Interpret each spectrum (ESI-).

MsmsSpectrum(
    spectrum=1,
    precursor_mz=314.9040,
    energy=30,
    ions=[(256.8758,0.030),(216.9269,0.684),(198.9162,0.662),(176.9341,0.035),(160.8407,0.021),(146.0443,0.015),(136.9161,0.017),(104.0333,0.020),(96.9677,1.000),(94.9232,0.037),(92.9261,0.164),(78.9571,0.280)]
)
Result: Likely inorganic or metal-containing ion. (p = 0.80). tR 63 s.

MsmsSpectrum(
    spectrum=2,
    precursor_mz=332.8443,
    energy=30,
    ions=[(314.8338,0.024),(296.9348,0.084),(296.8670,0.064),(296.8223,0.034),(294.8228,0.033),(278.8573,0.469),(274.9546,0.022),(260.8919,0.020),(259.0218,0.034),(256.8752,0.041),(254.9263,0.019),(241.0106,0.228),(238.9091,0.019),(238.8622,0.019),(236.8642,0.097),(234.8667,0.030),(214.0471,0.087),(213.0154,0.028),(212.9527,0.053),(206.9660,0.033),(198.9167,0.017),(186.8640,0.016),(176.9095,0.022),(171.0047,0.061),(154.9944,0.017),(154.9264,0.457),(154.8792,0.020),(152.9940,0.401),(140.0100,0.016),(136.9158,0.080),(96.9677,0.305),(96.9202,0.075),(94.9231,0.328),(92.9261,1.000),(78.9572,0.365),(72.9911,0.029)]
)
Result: Likely inorganic or metal-containing ion. (p = 0.80). tR 64 s.

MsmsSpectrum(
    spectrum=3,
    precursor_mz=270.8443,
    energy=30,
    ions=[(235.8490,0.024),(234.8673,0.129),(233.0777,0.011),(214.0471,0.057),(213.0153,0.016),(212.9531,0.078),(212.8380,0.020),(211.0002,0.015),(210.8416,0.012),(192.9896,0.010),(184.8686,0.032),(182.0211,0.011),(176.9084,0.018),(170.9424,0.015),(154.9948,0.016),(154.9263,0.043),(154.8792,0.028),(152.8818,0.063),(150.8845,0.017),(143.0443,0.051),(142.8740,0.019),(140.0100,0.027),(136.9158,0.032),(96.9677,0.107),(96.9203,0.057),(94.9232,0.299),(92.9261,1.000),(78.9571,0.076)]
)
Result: Likely inorganic or metal-containing ion. (p = 0.80). tR 64 s.

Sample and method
Sample origin: Homo sapiens
Preparation in this study: Cell extracts dried and redissolved in 50% acetonitrile; UPLC HSS T3 column, water/acetonitrile with 0.1% formic acid gradient; Q-Exactive Plus, positive and negative ESI separately, m/z 70-1050.
Run details: genotype: SIRT3 knockdown (shSIRT3); method: negative mode, HSS T3 reversed phase; time: 72 h pyruvate deprivation; material: colorectal cancer cells; treatment: nicotinamide 10 mM for 6 h, then pyruvate deprivation; strain: RKO
Dataset: SIRT3 induces cell senescence via regulating deacetylation of SLC25A13 in colorectal cancer
